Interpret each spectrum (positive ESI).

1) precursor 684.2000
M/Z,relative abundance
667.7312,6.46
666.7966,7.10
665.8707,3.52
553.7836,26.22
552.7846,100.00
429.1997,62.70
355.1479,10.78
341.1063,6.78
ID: Likely siloxane background ion. A better scan would help confirm this. (p = 0.93). Elutes at 4819 s.

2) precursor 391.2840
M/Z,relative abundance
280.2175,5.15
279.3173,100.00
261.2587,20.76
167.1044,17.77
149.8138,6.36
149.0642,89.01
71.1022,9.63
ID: Ion formula probably C24H39O4+. A better scan would help confirm this. Some main peaks are unassigned, so the spectrum may be mixed. Elutes at 4821 s.

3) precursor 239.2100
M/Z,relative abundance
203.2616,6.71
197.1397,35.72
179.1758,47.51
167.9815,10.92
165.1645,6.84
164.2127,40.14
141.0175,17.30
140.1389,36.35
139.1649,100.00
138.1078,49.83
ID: Composition C14H27N2O+; not identified further. A better scan would help confirm this. Some main peaks are unassigned, so the spectrum may be mixed. Elutes at 4822 s.

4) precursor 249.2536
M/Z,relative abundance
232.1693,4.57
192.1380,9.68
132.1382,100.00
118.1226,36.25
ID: Low-mass fragments fit 132.1382 C7H18NO+, 118.1226 C6H16NO+. No confident formula. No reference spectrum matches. Elutes at 4822 s.

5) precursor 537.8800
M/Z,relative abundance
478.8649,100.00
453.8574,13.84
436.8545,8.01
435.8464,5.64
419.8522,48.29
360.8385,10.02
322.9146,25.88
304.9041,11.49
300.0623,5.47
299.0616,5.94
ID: Likely inorganic or metal-containing ion. (p = 0.80). Elutes at 4831 s.

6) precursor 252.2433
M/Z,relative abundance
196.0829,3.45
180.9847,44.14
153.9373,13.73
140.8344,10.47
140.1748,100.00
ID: Composition C15H30N3+; not identified further. A better scan would help confirm this. Some main peaks are unassigned, so the spectrum may be mixed. Elutes at 4834 s.

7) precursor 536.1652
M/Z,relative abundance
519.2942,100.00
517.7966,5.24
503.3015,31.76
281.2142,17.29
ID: Likely siloxane background ion. A better scan would help confirm this. (p = 0.93). Elutes at 4835 s.

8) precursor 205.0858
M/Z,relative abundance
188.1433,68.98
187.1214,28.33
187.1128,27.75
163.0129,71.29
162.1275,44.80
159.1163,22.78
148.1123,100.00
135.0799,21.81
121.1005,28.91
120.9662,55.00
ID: Ion formula probably C12H13O3+. A better scan would help confirm this. Elutes at 4842 s.

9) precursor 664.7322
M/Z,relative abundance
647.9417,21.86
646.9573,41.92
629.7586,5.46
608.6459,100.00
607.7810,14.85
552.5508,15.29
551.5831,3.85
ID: Likely inorganic or metal-containing ion. (p = 0.80). Elutes at 4847 s.

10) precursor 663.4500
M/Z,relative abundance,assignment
663.4540,13.24,C42H64O4P+ (precursor)
607.3903,57.91,C38H56O4P+ (C4H8 lost)
551.3279,100.00,C34H48O4P+ (C8H16 lost)
495.2649,70.17,C30H40O4P+ (C12H24 lost)
439.2030,5.15,C26H32O4P+
ID: [M+H]+ of C42H63O4P, probably Tris(2,4-di-tert-butylphenyl)phosphate, CC(C)(C)c1ccc(OP(=O)(Oc2ccc(C(C)(C)C)cc2C(C)(C)C)Oc2ccc(C(C)(C)C)cc2C(C)(C)C)c(C(C)(C)C)c1. Class: Organic phosphoric acids and derivatives. (p = 0.80). Elutes at 4849 s.
Possible structures for C42H63O4P [M+H]+ (probability): Tris(2,4-di-tert-butylphenyl)phosphate, CC(C)(C)c1ccc(OP(=O)(Oc2ccc(C(C)(C)C)cc2C(C)(C)C)Oc2ccc(C(C)(C)C)cc2C(C)(C)C)c(C(C)(C)C)c1 0.80; tris(3,5-ditert-butylphenyl) phosphate, CC(C)(C)c1cc(OP(=O)(Oc2cc(C(C)(C)C)cc(C(C)(C)C)c2)Oc2cc(C(C)(C)C)cc(C(C)(C)C)c2)cc(C(C)(C)C)c1 0.04; none of these 0.16

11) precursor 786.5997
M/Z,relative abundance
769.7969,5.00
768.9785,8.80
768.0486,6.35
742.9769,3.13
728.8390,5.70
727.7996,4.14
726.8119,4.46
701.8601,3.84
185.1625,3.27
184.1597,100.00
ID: Ion formula probably C44H85NO8P+. Some main peaks are unassigned, so the spectrum may be mixed. Elutes at 4851 s.

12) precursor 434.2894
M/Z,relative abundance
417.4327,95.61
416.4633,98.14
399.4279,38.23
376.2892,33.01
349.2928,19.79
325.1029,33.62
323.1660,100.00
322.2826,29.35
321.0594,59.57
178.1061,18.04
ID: Ion formula probably C25H40NO5+. Some main peaks are unassigned, so the spectrum may be mixed. Elutes at 4858 s.

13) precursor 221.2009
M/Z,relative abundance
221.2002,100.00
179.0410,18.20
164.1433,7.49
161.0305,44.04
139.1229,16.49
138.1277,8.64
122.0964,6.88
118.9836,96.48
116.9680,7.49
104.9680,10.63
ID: Ion formula probably C14H25N2+. Another ion of the same compound would help confirm this. Elutes at 4858 s.

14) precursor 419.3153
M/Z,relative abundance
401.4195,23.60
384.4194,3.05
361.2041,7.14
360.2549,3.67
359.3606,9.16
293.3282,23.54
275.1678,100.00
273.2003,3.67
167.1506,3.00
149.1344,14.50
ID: Ion formula probably C26H43O4+. Some main peaks are unassigned, so the spectrum may be mixed. Elutes at 4865 s.

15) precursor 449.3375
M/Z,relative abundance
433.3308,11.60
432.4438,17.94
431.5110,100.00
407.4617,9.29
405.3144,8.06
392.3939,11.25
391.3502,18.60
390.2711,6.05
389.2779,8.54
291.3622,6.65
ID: Ion formula probably C26H45N2O4+. A better scan would help confirm this. Elutes at 4872 s.

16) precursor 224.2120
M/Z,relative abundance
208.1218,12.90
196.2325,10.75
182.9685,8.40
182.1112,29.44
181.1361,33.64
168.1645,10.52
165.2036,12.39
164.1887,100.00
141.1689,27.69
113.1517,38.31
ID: Composition C13H26N3+; not identified further. A better scan would help confirm this. Some main peaks are unassigned, so the spectrum may be mixed. Elutes at 4872 s.

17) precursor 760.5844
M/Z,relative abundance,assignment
743.8029,5.61,
742.8673,6.45,
702.7711,3.89,
505.3210,8.50,
504.3200,5.68,
283.2460,3.97,
281.1049,5.85,
184.8774,6.09,
184.1102,100.00,C6H19NO3P+
ID: A weak lead: PC 34:1, C42H83NO8P, [M]+. (p = 0.56). Elutes at 4874 s.

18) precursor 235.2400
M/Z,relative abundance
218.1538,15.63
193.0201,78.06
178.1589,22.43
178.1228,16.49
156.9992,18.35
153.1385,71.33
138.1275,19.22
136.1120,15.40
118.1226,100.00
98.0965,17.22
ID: Possibly a dimer of the ion at 118.1226. No confident formula. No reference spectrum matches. Elutes at 4877 s.

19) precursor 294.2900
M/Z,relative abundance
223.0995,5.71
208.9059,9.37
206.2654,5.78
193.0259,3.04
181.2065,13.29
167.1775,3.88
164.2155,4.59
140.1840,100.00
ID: Composition C18H36N3+; not identified further. A better scan would help confirm this. Some main peaks are unassigned, so the spectrum may be mixed. Elutes at 4880 s.

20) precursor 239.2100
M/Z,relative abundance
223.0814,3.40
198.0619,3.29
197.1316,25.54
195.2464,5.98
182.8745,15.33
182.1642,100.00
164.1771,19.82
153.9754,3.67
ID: Composition C14H27N2O+; not identified further. A better scan would help confirm this. Some main peaks are unassigned, so the spectrum may be mixed. Elutes at 4884 s.

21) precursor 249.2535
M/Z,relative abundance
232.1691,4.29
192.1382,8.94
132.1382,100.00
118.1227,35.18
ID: Low-mass fragments fit 132.1382 C7H18NO+, 118.1227 C6H16NO+. No confident formula. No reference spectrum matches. Elutes at 4884 s.

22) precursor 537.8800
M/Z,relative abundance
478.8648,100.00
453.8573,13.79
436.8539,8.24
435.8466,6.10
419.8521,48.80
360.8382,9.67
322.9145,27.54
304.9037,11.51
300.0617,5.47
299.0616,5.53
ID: Likely inorganic or metal-containing ion. (p = 0.80). Elutes at 4892 s.

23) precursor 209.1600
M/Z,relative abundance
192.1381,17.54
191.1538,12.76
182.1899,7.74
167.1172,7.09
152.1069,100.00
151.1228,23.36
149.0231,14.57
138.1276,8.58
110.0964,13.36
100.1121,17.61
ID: No confident formula. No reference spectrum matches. Elutes at 4894 s.

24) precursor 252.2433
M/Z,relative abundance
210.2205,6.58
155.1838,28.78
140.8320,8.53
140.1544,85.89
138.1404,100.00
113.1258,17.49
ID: Composition C15H30N3+; not identified further. A better scan would help confirm this. Some main peaks are unassigned, so the spectrum may be mixed. Elutes at 4897 s.

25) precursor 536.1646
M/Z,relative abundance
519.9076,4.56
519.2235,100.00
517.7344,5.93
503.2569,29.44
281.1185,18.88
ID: Likely siloxane background ion. A better scan would help confirm this. (p = 0.93). Elutes at 4900 s.

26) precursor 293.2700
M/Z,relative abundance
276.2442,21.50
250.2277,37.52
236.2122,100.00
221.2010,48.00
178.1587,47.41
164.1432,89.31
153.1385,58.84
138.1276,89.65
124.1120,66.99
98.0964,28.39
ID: Neutral losses: NH3 to 276.2442. Ranked ion formulas (unconfirmed): C17H33N4+ (95% of fragment height). Top candidate: [M+H]+ of C17H32N4. If C17H33N4+: fragments: 276.2442 C17H30N3+, 250.2277 C15H28N3+, 236.2122 C14H26N3+, 221.2010 C14H25N2+, 178.1587 C12H20N+, 164.1432 C11H18N+, 153.1385 C9H17N2+, 138.1276 C9H16N+, 124.1120 C8H14N+, 98.0964 C6H12N+. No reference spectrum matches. Elutes at 4902 s.

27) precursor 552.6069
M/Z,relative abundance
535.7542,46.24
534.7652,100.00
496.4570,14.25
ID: Likely inorganic or metal-containing ion. (p = 0.80). Elutes at 4907 s.

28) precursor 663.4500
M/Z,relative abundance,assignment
663.4545,11.35,C42H64O4P+ (precursor)
607.3905,53.71,C38H56O4P+ (C4H8 lost)
551.3282,100.00,C34H48O4P+ (C8H16 lost)
495.2651,72.27,C30H40O4P+ (C12H24 lost)
439.2037,4.79,C26H32O4P+
ID: [M+H]+ of C42H63O4P, probably Tris(2,4-di-tert-butylphenyl)phosphate, CC(C)(C)c1ccc(OP(=O)(Oc2ccc(C(C)(C)C)cc2C(C)(C)C)Oc2ccc(C(C)(C)C)cc2C(C)(C)C)c(C(C)(C)C)c1. (p = 0.80). Elutes at 4913 s.
Possible structures for C42H63O4P [M+H]+ (probability): Tris(2,4-di-tert-butylphenyl)phosphate, CC(C)(C)c1ccc(OP(=O)(Oc2ccc(C(C)(C)C)cc2C(C)(C)C)Oc2ccc(C(C)(C)C)cc2C(C)(C)C)c(C(C)(C)C)c1 0.80; tris(3,5-ditert-butylphenyl) phosphate, CC(C)(C)c1cc(OP(=O)(Oc2cc(C(C)(C)C)cc(C(C)(C)C)c2)Oc2cc(C(C)(C)C)cc(C(C)(C)C)c2)cc(C(C)(C)C)c1 0.04; none of these 0.16

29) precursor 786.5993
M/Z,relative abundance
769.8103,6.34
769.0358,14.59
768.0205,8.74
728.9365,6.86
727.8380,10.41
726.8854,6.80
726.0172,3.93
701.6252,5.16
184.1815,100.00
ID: Ion formula probably C44H85NO8P+. (p = 0.89). Elutes at 4915 s.

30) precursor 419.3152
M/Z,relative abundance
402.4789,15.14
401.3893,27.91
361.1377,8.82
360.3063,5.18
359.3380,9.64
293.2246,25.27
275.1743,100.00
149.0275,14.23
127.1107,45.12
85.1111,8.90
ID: Ion formula probably C26H43O4+. A better scan would help confirm this. Some main peaks are unassigned, so the spectrum may be mixed. Elutes at 4930 s.

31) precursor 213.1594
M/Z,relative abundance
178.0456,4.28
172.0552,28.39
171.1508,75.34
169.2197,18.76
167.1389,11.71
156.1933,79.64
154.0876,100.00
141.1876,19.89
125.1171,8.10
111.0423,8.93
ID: Ion formula probably C11H21N2O2+. A better scan would help confirm this. Elutes at 4935 s.

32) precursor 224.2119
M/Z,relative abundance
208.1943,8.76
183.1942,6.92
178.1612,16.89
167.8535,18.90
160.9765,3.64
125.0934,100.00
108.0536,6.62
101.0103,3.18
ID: Composition C13H26N3+; not identified further. A better scan would help confirm this. Elutes at 4936 s.

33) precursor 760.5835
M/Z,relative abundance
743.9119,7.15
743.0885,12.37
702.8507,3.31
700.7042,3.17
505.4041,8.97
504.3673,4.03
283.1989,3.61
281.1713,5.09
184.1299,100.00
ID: Composition C42H83NO8P+; not identified further. A better scan would help confirm this. Some main peaks are unassigned, so the spectrum may be mixed. Elutes at 4938 s.

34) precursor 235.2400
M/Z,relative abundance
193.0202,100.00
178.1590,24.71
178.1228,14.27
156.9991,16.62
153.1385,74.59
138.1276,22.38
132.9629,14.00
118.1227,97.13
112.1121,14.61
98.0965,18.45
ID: Possibly a dimer of the ion at 118.1227. Low-mass fragments fit 118.1227 C6H16NO+. No confident formula. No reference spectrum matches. Elutes at 4940 s.

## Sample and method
Species: Homo sapiens
Instrument: LTQ Orbitrap Velos
Study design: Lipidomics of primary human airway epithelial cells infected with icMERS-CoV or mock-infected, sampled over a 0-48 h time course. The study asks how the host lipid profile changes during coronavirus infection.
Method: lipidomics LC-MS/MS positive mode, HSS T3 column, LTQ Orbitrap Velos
Treatment: icMERS-CoV infection
Material: primary human airway epithelial cells
Time: 12 h
Dataset: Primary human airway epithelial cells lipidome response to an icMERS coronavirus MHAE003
